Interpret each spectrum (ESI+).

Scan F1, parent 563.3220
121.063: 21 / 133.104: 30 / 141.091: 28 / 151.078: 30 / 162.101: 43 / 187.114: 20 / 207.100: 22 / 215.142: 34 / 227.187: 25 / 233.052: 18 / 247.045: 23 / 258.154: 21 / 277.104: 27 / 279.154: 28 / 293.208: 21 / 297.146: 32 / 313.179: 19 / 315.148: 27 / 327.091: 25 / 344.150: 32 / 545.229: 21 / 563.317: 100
By mass alone: 141.091 C8H13O2+. Retention time: 7.6 min.

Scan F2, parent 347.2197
105.070: 100 (C8H9+) / 109.065: 32 (C7H9O+) / 117.070: 28 (C9H9+) / 118.075: 16 / 119.084: 30 (C9H11+) / 120.090: 21 / 123.116: 18 (C9H15+) / 125.038: 11 / 130.083: 19 / 131.082: 46 / 136.086: 8 / 139.111: 16 (C9H15O+) / 143.085: 31 (C11H11+) / 147.078: 11 / 155.087: 12 / 171.114: 9 / 179.087: 12 / 184.095: 6 / 189.075: 23 / 191.117: 13 / 231.071: 5 / 304.183: 25
Tentative composition C21H31O4+. Retention time: 7.7 min.

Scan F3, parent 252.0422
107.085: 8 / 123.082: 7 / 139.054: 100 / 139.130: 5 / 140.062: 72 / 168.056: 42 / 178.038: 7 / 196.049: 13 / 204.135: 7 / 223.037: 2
Ranked ion formulas (unconfirmed): C12H11ClNO3+ (70% of fragment height); C10H12FKNO3+ (73% of fragment height). Retention time: 7.7 min.

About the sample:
Organism or sample type: Oldenlandia diffusa
Mass spectrometer: 6545 Q-TOF LC/MS
Preparation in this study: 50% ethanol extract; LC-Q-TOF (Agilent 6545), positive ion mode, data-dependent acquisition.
Extract: 50% ethanol
Material: herbal medicine (traditional Chinese medicine) extract
Title: TCM BHSSC 50% EtOH extract Positive ion data
Keywords: TCM, 50% EtOH extract
